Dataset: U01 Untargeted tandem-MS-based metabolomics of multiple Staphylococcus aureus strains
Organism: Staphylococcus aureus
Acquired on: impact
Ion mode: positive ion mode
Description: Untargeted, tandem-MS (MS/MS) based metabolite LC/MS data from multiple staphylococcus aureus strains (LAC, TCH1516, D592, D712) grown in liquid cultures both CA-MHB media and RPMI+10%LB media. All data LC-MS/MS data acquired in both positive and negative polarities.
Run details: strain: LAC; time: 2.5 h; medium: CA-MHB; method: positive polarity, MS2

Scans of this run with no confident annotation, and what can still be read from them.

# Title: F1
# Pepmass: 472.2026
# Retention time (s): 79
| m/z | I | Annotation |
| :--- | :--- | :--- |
| 244.126 | 77 |  |
| 244.092 | 82 | C9H14N3O5+ |
| 229.116 | 50 |  |
| 227.066 | 205 | C9H11N2O5+ |
| 225.118 | 64 | C6H17N4O5+ |
| 211.106 | 1000 | C10H15N2O3+ |
| 169.096 | 224 | C8H13N2O2+ |
| 147.072 | 74 |  |
| 141.100 | 158 |  |
| 133.058 | 99 |  |
| 113.034 | 51 | C4H5N2O2+ |
| 110.069 | 52 | C5H8N3+ |
| 102.053 | 88 |  |
| 86.096 | 58 | C5H12N+ |
-> C19H30N5O9+; most likely C19H29N5O9 as [M+H]+. No structure assigned. Class: Carboxylic acids and derivatives. A better scan would help confirm this. Confidence 0.88.

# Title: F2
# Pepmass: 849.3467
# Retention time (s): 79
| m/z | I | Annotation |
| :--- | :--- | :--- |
| 849.345 | 1000 | C33H53N8O18+ (precursor) |
| 716.309 | 200 |  |
| 619.256 | 165 |  |
| 588.249 | 169 |  |
| 570.240 | 142 |  |
| 475.165 | 237 |  |
| 375.186 | 309 |  |
| 358.159 | 194 |  |
| 262.101 | 269 | C9H16N3O6+ |
| 245.075 | 329 |  |
| 244.093 | 113 |  |
| 242.148 | 219 | C11H20N3O3+ |
| 231.096 | 176 |  |
| 217.080 | 158 | C8H13N2O5+ |
-> Best ion formula, uncertain: C33H53N8O18+. Confidence 0.67.

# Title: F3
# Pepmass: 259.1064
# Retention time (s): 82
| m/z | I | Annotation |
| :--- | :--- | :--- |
| 231.114 | 84 |  |
| 187.101 | 108 |  |
| 186.089 | 108 | C12H12NO+ (C2H3NO2 lost) |
| 175.086 | 109 | C10H11N2O+ (C4H4O2 lost) |
| 140.065 | 86 |  |
| 133.029 | 94 | C8H5O2+ |
| 130.063 | 92 | C9H8N+ |
| 129.101 | 116 |  |
| 120.111 | 102 |  |
| 120.079 | 1000 | C8H10N+ |
| 110.071 | 136 |  |
| 104.055 | 77 |  |
| 103.050 | 212 | C3H7N2O2+ |
| 84.041 | 87 |  |
-> C14H15N2O3+; most likely C14H14N2O3 as [M+H]+. No structure assigned. A better scan would help confirm this. Confidence 0.84.
